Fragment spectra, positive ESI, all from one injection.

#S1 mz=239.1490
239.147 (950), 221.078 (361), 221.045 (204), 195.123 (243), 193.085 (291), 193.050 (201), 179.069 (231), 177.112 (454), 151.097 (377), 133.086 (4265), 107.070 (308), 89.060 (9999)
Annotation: [M+H]+ of C10H22O6; best candidate, uncertain: pentaethylene glycol, OCCOCCOCCOCCOCCO. Likely class: Organooxygen compounds. Retention 152 s.
Assigned peaks: 239.147 precursor; 177.112 C8H17O4+ (loss of C2H6O2); 133.086 C6H13O3+ (loss of C4H10O3); 89.060 C4H9O2+ (loss of C6H14O4)
Ranked candidates for C10H22O6 [M+H]+: pentaethylene glycol, OCCOCCOCCOCCOCCO, p=0.69; something else, p=0.31

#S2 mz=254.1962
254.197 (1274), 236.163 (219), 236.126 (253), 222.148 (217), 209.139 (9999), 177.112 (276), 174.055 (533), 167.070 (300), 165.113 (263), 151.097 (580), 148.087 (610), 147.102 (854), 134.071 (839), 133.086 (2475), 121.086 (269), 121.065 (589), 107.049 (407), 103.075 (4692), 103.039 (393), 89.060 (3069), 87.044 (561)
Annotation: Ion C11H28NO5+, likely [M+NH4]+ of C11H24O5; structure open. Likely class: Organooxygen compounds. Retention 152 s.
Assigned peaks: 254.197 precursor; 209.139 C9H21O5+ (loss of C2H7N); 151.097 C6H15O4+ (loss of C5H13NO); 133.086 C6H13O3+ (loss of C5H15NO2); 121.065 C8H9O+ (loss of C3H19NO4); 107.049 C7H7O+ (loss of C4H21NO4); 103.075 C5H11O2+ (loss of C6H17NO3); 89.060 C4H9O2+ (loss of C7H19NO3); 87.044 C4H7O2+ (loss of C7H21NO3)
Ranked candidates for C11H24O5 [M+NH4]+: 1-[2-[2-(2-ethoxyethoxy)ethoxy]ethoxy]-2-methoxyethane, CCOCCOCCOCCOCCOC, p=0.21; something else, p=0.79

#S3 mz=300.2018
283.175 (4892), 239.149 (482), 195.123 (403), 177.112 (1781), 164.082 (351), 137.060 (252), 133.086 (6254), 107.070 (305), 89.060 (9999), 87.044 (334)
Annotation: [M+NH4]+ of C12H26O7, probably Hexaethylene glycol, OCCOCCOCCOCCOCCOCCO. Likely class: Organooxygen compounds. Retention 151 s.
Assigned peaks: 283.175 C12H27O7+ (loss of NH3); 239.149 C10H23O6+ (piece *OCCOCCOCCOCCOCCO); 195.123 C8H19O5+ (piece *OCCOCCOCCOCCO); 133.086 C6H13O3+ (piece *CCOCCOCCO); 89.060 C4H9O2+ (piece *CCOCCO)
Ranked candidates for C12H26O7 [M+NH4]+: Hexaethylene glycol, OCCOCCOCCOCCOCCOCCO, p=0.77; something else, p=0.23

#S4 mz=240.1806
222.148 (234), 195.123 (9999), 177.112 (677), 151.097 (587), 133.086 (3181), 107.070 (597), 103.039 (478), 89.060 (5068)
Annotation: [M+NH4]+ of C10H22O5, probably 3,6,9,12-Tetraoxatetradecan-1-ol, CCOCCOCCOCCOCCO. Likely class: Organooxygen compounds. Retention 95 s.
Assigned peaks: 195.123 C8H19O5+ (loss of C2H7N); 177.112 C8H17O4+ (loss of C2H9NO); 151.097 C6H15O4+ (piece *OCCOCCOCCO); 107.070 C4H11O3+ (piece *OCCOCCO); 103.039 C4H7O3+ (loss of C6H19NO2); 89.060 C4H9O2+ (loss of C6H17NO3)
Ranked candidates for C10H22O5 [M+NH4]+: 3,6,9,12-Tetraoxatetradecan-1-ol, CCOCCOCCOCCOCCO, p=0.73; something else, p=0.27

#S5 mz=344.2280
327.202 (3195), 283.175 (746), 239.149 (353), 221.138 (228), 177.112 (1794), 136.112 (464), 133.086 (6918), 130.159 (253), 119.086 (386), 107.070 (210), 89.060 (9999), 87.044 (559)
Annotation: [M+NH4]+ of C14H30O8; best candidate, uncertain: heptaethylene glycol, OCCOCCOCCOCCOCCOCCOCCO. Retention 178 s.
Assigned peaks: 327.202 C14H31O8+ (loss of NH3); 283.175 C12H27O7+ (loss of C2H7NO); 177.112 C8H17O4+ (loss of C6H17NO4); 133.086 C6H13O3+; 89.060 C4H9O2+; 87.044 C4H7O2+
Ranked candidates for C14H30O8 [M+NH4]+: heptaethylene glycol, OCCOCCOCCOCCOCCOCCOCCO, p=0.56; something else, p=0.44

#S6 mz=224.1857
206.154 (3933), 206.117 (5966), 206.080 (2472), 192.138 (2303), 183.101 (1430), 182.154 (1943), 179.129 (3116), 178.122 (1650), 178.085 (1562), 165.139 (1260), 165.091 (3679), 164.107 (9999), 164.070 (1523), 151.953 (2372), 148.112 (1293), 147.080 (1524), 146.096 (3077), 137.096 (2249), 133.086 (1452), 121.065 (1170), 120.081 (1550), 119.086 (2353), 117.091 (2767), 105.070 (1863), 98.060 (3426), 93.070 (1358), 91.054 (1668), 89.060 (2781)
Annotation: Ion formula C10H26NO4+; adduct and structure open. This scan alone may not settle the call. Retention 177 s.

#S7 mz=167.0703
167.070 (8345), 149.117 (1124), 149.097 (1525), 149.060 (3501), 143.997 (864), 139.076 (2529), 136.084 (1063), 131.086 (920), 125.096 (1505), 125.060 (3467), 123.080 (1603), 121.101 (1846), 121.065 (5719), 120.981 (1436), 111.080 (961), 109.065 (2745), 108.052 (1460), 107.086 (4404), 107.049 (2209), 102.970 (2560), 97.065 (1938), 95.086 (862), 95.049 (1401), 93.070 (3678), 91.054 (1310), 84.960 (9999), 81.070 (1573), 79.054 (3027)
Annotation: Ion formula C9H11O3+; adduct and structure open. Retention 158 s.
Assigned peaks: 167.070 precursor; 149.060 C9H9O2+ (loss of H2O); 139.076 C8H11O2+ (loss of CO); 125.060 C7H9O2+ (loss of C2H2O); 123.080 C8H11O+ (loss of CO2); 121.065 C8H9O+ (loss of CH2O2); 111.080 C7H11O+ (loss of C2O2); 109.065 C7H9O+ (loss of C2H2O2); 107.049 C7H7O+ (loss of C2H4O2); 97.065 C6H9O+ (loss of C3H2O2); 95.086 C7H11+ (loss of C2O3); 95.049 C6H7O+ (loss of C3H4O2); 93.070 C7H9+ (loss of C2H2O3); 91.054 C7H7+ (loss of C2H4O3); 81.070 C6H9+ (loss of C3H2O3); 79.054 C6H7+ (loss of C3H4O3)

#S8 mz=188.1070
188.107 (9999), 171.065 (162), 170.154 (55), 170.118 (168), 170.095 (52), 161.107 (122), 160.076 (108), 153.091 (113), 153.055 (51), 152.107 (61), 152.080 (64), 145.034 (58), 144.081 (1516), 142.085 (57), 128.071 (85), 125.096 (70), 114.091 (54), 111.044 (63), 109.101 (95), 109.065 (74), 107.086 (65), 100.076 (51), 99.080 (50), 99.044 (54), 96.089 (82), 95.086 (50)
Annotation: Tentative composition C12H14NO+. Retention 135 s.
Assigned peaks: 188.107 precursor; 160.076 C10H10NO+ (loss of C2H4); 144.081 C10H10N+ (loss of C2H4O); 109.065 C7H9O+ (loss of C5H5N); 107.086 C8H11+ (loss of C4H3NO)

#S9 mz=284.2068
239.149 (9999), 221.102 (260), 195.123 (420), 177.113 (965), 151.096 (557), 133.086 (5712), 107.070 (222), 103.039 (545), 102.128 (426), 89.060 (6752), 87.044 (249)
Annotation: [M+NH4]+ of C12H26O6; best candidate, uncertain: 3,6,9,12,15-Pentaoxaheptadecan-1-ol, CCOCCOCCOCCOCCOCCO. Likely class: Organooxygen compounds. Retention 135 s.
Assigned peaks: 239.149 C10H23O6+ (loss of C2H7N); 195.123 C8H19O5+ (loss of C4H11NO); 151.096 C6H15O4+ (loss of C6H15NO2); 133.086 C6H13O3+ (loss of C6H17NO3); 103.039 C4H7O3+ (loss of C8H23NO3); 89.060 C4H9O2+ (loss of C8H21NO4)
Ranked candidates for C12H26O6 [M+NH4]+: 3,6,9,12,15-Pentaoxaheptadecan-1-ol, CCOCCOCCOCCOCCOCCO, p=0.54; something else, p=0.46

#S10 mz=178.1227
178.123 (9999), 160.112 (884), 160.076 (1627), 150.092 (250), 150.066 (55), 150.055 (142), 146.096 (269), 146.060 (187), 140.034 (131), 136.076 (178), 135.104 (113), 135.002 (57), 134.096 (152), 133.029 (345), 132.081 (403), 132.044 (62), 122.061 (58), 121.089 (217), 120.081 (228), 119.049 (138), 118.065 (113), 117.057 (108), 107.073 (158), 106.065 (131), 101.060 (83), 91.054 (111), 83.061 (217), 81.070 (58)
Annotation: Ion formula C11H16NO+; adduct and structure open. Retention 133 s.
Assigned peaks: 178.123 precursor; 160.112 C11H14N+ (loss of H2O); 150.092 C9H12NO+ (loss of C2H4); 146.096 C10H12N+ (loss of CH4O); 136.076 C8H10NO+ (loss of C3H6); 134.096 C9H12N+ (loss of C2H4O); 132.081 C9H10N+ (loss of C2H6O); 121.089 C8H11N+•; 120.081 C8H10N+ (loss of C3H6O); 119.049 C8H7O+ (loss of C3H9N); 118.065 C8H8N+ (loss of C3H8O); 106.065 C7H8N+ (loss of C4H8O); 91.054 C7H7+ (loss of C4H9NO)

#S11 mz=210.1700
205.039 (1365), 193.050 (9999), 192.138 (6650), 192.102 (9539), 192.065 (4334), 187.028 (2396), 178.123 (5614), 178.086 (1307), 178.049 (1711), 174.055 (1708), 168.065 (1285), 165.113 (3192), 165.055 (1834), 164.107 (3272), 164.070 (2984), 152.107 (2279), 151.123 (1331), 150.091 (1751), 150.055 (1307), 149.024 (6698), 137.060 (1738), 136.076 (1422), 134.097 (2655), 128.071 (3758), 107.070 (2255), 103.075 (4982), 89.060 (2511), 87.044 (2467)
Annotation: Ion formula C9H24NO4+; adduct and structure open. This scan alone may not settle the call. Retention 126 s.

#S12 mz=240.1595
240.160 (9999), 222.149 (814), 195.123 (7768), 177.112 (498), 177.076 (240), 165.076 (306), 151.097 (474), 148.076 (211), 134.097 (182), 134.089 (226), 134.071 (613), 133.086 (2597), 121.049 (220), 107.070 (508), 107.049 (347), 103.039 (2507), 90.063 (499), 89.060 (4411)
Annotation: Ion C13H22NO3+, likely [M+H]+ of C13H21NO3; structure open. This scan alone may not settle the call. Retention 115 s.
Assigned peaks: 240.160 precursor; 222.149 C13H20NO2+ (loss of H2O); 107.070 C4H11O3+ (loss of C9H11N); 107.049 C7H7O+ (loss of C6H15NO2); 103.039 C4H7O3+ (loss of C9H15N)

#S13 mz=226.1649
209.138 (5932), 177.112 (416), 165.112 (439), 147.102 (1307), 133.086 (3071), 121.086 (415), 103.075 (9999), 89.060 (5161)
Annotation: [M+NH4]+ of C9H20O5, probably COCCOCCOCCOCCO. Likely class: Organooxygen compounds. Retention 155 s.
Assigned peaks: 209.138 C9H21O5+ (loss of NH3); 177.112 C8H17O4+ (loss of CH7NO); 165.112 C7H17O4+ (loss of C2H7NO); 147.102 C7H15O3+ (piece *CCOCCOCCOC); 133.086 C6H13O3+ (loss of C3H11NO2); 121.086 C5H13O3+ (loss of C4H11NO2); 103.075 C5H11O2+ (piece *CCOCCOC); 89.060 C4H9O2+ (loss of C5H15NO3)
Ranked candidates for C9H20O5 [M+NH4]+: COCCOCCOCCOCCO, p=0.81; something else, p=0.19

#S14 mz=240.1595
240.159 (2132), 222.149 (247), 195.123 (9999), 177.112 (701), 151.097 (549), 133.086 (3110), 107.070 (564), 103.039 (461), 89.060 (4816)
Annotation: Tentative composition C13H22NO3+. Another ion of the same compound would help confirm this. Retention 94 s.

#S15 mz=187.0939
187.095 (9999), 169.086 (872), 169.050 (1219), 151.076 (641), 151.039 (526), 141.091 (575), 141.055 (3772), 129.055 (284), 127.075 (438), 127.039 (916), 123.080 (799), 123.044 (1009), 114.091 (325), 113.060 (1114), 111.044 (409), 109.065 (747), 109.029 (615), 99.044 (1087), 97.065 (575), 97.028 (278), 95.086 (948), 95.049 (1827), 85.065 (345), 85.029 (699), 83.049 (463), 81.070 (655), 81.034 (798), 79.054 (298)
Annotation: Ion formula C7H16NaO4+; adduct and structure open. Another ion of the same compound would help confirm this. Retention 99 s.

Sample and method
Source given for the study: environmental samples
Mass spectrometer: Q Exactive
Study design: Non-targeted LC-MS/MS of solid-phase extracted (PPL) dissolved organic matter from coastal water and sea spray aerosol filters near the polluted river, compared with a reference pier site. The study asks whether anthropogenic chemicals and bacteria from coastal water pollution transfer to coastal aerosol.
Material: aerosol filter extract
Data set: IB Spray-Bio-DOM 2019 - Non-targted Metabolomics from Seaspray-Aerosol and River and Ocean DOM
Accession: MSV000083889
